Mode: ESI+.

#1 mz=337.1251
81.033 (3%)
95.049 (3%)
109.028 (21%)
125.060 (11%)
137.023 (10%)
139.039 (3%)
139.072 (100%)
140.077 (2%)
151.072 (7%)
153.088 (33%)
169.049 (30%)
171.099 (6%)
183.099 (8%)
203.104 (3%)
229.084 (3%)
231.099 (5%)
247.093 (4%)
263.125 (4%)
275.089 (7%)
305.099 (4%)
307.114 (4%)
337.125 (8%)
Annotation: Ion formula probably C15H22NaO7+. This ion alone may not settle the call. Eluted at 152 s.
Peak formulas, by exact mass: m/z 109.028 C6H5O2+ | m/z 125.060 C7H9O2+ | m/z 137.023 C7H5O3+ | m/z 139.072 C6H12NaO2+ | m/z 151.072 C7H12NaO2+ | m/z 153.088 C7H14NaO2+ | m/z 169.049 C8H9O4+ | m/z 171.099 C7H16NaO3+ | m/z 183.099 C8H16NaO3+ | m/z 231.099 C12H16NaO3+ | m/z 263.125 C13H20NaO4+ loss of C2H2O3 | m/z 275.089 C13H16NaO5+ loss of C2H6O2 | m/z 305.099 C14H18NaO6+ loss of CH4O | m/z 337.125 C15H22NaO7+ precursor

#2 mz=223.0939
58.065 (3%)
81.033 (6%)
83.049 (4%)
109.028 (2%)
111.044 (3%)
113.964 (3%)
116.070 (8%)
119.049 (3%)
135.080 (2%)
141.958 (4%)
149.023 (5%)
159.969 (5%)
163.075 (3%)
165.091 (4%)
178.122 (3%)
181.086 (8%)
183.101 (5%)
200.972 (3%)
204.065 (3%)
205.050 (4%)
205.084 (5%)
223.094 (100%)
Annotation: Ion formula probably C10H16NaO4+. Eluted at 148 s.
Peak formulas, by exact mass: m/z 81.033 C5H5O+ | m/z 83.049 C5H7O+ | m/z 109.028 C6H5O2+ | m/z 111.044 C6H7O2+ | m/z 119.049 C8H7O+ | m/z 135.080 C9H11O+ loss of CH5NaO3 | m/z 163.075 C10H11O2+ loss of H5NaO2 | m/z 165.091 C10H13O2+ loss of H3NaO2 | m/z 181.086 C10H13O3+ loss of H3NaO | m/z 183.101 C10H15O3+ loss of HNaO | m/z 205.084 C10H14NaO3+ loss of H2O | m/z 223.094 C10H16NaO4+ precursor
Ranked candidates for C10H16O4 [M+Na]+: Camphoric acid, CC1(C(=O)O)CCC(C(=O)O)C1(C)C (0.10) | other (0.90)

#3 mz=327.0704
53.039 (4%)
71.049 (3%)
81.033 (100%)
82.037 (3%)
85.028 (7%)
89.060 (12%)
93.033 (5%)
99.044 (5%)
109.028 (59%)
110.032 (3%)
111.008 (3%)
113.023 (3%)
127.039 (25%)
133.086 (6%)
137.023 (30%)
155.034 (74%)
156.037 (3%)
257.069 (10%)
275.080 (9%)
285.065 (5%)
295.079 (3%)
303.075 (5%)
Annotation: Ion formula probably C14H15O9+. Eluted at 142 s.
Peak formulas, by exact mass: m/z 53.039 C4H5+ | m/z 81.033 C5H5O+ | m/z 85.028 C4H5O2+ | m/z 89.060 C4H9O2+ | m/z 93.033 C6H5O+ | m/z 99.044 C5H7O2+ | m/z 109.028 C6H5O2+ | m/z 127.039 C6H7O3+ | m/z 137.023 C7H5O3+ | m/z 155.034 C7H7O4+

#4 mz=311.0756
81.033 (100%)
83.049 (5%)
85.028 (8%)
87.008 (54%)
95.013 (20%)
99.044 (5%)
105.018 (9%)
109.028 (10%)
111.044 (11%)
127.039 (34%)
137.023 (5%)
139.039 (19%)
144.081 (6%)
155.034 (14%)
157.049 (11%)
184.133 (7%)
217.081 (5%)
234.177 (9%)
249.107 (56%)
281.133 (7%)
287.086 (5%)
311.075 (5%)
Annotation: Ion C14H15O8+, likely [M+H]+ of C14H14O8; structure open. Eluted at 154 s.
Peak formulas, by exact mass: m/z 81.033 C5H5O+ | m/z 83.049 C5H7O+ | m/z 85.028 C4H5O2+ | m/z 87.008 C3H3O3+ | m/z 95.013 C5H3O2+ | m/z 99.044 C5H7O2+ | m/z 105.018 C3H5O4+ | m/z 109.028 C6H5O2+ | m/z 111.044 C6H7O2+ | m/z 127.039 C6H7O3+ | m/z 137.023 C7H5O3+ | m/z 139.039 C7H7O3+ | m/z 155.034 C7H7O4+ | m/z 157.049 C7H9O4+ | m/z 311.075 C14H15O8+ precursor

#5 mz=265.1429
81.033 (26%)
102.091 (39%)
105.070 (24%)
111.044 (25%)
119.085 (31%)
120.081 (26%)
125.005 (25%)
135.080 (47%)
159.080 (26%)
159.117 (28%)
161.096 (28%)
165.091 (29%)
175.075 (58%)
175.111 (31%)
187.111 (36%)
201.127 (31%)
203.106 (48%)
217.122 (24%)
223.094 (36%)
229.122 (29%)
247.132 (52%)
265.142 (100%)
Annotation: Neutral losses: H2O to 247.132, 2 H2O to 229.122, CH2O2 + H2O to 201.127, C6H10O4 to 119.085. Small ions: 159.117 C12H15+, 135.080 C9H11O+, 120.081 C8H10N+, 119.085 C9H11+, 111.044 C6H7O2+, 105.070 C8H9+, 102.091 C5H12NO+, 81.033 C5H5O+. Formula: undetermined. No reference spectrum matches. Eluted at 153 s.

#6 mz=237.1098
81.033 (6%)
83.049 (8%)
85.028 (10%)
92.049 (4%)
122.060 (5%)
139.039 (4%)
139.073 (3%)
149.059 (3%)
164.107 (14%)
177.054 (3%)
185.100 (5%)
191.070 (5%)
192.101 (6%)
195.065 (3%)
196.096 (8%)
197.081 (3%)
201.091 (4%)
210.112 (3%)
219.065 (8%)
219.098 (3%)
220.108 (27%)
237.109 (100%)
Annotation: Ion formula probably C11H18NaO4+. This ion alone may not settle the call. Eluted at 152 s.

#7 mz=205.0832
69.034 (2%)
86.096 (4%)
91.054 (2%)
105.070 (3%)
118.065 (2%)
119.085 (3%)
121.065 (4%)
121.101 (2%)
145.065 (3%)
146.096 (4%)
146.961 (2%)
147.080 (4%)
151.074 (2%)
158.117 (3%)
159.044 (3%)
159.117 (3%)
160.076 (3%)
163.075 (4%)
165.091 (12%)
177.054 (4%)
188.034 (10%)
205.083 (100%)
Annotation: Small ions: 165.091 C10H13O2+, 121.065 C8H9O+, 119.085 C9H11+, 105.070 C8H9+, 91.054 C7H7+, 86.096 C5H12N+, 69.034 C4H5O+. Formula: undetermined. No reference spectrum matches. Eluted at 148 s.

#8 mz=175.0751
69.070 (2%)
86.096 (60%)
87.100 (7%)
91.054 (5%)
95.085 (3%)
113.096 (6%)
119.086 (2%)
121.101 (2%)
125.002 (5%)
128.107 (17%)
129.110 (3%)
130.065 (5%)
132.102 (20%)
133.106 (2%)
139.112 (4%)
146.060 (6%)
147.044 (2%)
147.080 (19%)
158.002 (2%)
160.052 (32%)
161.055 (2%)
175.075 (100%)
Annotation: Neutral losses: CO to 147.080. Small ions: 130.065 C9H8N+, 128.107 C7H14NO+, 113.096 C7H13O+, 95.085 C7H11+, 91.054 C7H7+, 86.096 C5H12N+. Formula: undetermined. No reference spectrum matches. Eluted at 149 s.

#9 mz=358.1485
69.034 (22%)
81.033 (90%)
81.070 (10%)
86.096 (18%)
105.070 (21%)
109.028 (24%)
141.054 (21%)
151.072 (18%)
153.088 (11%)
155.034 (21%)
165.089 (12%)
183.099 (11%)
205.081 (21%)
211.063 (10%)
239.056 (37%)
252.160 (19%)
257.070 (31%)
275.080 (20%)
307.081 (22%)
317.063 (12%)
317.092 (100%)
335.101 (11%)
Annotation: Small ions: 155.034 C7H7O4+, 141.054 C7H9O3+, 109.028 C6H5O2+, 105.070 C8H9+, 86.096 C5H12N+, 81.070 C6H9+, 81.033 C5H5O+, 69.034 C4H5O+. Formula: undetermined. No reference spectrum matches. Eluted at 153 s.

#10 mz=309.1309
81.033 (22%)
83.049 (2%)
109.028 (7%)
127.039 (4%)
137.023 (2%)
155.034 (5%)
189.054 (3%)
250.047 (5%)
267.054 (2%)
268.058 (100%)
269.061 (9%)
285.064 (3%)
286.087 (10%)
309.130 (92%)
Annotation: Ion formula probably C14H22NaO6+. A better scan would help confirm this. Eluted at 142 s.

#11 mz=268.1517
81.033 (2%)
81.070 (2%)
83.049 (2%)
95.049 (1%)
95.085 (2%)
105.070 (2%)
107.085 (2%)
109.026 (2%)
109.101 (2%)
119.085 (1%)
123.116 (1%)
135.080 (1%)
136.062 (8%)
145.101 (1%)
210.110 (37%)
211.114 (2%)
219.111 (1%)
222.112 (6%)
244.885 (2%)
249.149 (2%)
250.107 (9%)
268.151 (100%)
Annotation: Ion C12H23NNaO4+, likely [M+Na]+ of C12H23NO4; structure open. This ion alone may not settle the call. Eluted at 151 s.
Peak formulas, by exact mass: m/z 81.033 C5H5O+ | m/z 81.070 C6H9+ | m/z 83.049 C5H7O+ | m/z 95.085 C7H11+ | m/z 105.070 C8H9+ | m/z 107.085 C8H11+ | m/z 109.026 C4H6NaO2+ | m/z 109.101 C8H13+ | m/z 210.110 C9H17NNaO3+ loss of C3H6O | m/z 268.151 C12H23NNaO4+ precursor

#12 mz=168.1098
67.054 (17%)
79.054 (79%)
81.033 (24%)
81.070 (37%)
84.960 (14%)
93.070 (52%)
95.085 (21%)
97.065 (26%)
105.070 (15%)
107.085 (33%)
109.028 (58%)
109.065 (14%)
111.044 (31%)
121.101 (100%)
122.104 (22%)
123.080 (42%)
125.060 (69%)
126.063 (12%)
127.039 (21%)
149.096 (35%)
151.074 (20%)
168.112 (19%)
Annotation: The ion is C10H15O2+. The selected precursor is its M+1 isotope peak. Eluted at 146 s.

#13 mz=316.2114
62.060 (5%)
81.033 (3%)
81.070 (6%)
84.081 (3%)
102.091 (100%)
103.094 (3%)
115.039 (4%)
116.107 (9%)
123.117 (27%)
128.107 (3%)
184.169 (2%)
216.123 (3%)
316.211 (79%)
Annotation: [M+H]+ of C16H29NO5; a weak lead is COC(=O)CCC(=O)OCCN1C(C)(C)CC(O)CC1(C)C or something close to it. Likely class: Fatty Acyls. Eluted at 144 s.
Peak formulas, by exact mass: m/z 62.060 C2H8NO+ | m/z 81.070 C6H9+ | m/z 102.091 C5H12NO+ | m/z 115.039 C5H7O3+ | m/z 116.107 C6H14NO+ | m/z 123.117 C9H15+ | m/z 316.211 C16H30NO5+ precursor
Ranked candidates for C16H29NO5 [M+H]+: COC(=O)CCC(=O)OCCN1C(C)(C)CC(O)CC1(C)C (0.21) | C=C(CC(=O)OC)OOCCN1C(C)(C)CC(O)CC1(C)C (0.06) | COC(=O)CCC(=O)OCCN1C(C)(C)CCC(O)C1(C)C (0.05) | COC(=O)CCC(=O)OC1CC(C)(C)N(CCO)C(C)(C)C1 (in silico) (0.03) | other (0.65)

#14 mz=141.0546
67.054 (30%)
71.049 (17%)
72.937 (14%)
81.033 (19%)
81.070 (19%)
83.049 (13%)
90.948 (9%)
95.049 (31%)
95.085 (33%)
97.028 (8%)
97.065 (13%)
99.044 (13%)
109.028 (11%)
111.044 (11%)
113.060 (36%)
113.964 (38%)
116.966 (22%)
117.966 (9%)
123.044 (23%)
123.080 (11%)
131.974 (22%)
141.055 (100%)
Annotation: Neutral losses: H2O to 123.044, CO to 113.060, CH2O2 to 95.049, C2H2O3 to 67.054. Small ions: 123.044 C7H7O2+, 113.060 C6H9O2+, 111.044 C6H7O2+, 109.028 C6H5O2+, 99.044 C5H7O2+, 97.065 C6H9O+, 97.028 C5H5O2+, 95.049 C6H7O+, 83.049 C5H7O+, 81.070 C6H9+, 81.033 C5H5O+, 71.049 C4H7O+, 67.054 C5H7+. Formula: undetermined. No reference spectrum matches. Eluted at 149 s.

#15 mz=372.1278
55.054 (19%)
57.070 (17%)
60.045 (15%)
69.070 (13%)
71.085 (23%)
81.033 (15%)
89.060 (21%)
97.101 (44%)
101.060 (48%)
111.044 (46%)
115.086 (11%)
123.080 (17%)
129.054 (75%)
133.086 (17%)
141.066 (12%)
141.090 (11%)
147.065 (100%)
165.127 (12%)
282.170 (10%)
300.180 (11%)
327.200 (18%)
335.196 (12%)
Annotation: Ion formula probably C16H22NO9+. A better scan would help confirm this. Eluted at 143 s.
Peak formulas, by exact mass: m/z 55.054 C4H7+ | m/z 57.070 C4H9+ | m/z 60.045 C2H6NO+ | m/z 69.070 C5H9+ | m/z 71.085 C5H11+ | m/z 81.033 C5H5O+ | m/z 89.060 C4H9O2+ | m/z 97.101 C7H13+ | m/z 101.060 C5H9O2+ | m/z 111.044 C6H7O2+ | m/z 123.080 C8H11O+ | m/z 129.054 C6H9O3+ | m/z 133.086 C6H13O3+ | m/z 141.090 C8H13O2+ | m/z 147.065 C6H11O4+ | m/z 165.127 C11H17O+

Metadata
Sample origin: Alternaria
MS platform: Q Exactive
Preparation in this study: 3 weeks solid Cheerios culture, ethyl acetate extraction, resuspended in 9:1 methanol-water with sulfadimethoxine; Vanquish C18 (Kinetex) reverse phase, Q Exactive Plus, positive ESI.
Time: 3 weeks
Extract: ethyl acetate
Method: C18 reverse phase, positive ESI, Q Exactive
Material: fungal culture extract
Data set: Chemical and Genetic Fungal Diversity
Repository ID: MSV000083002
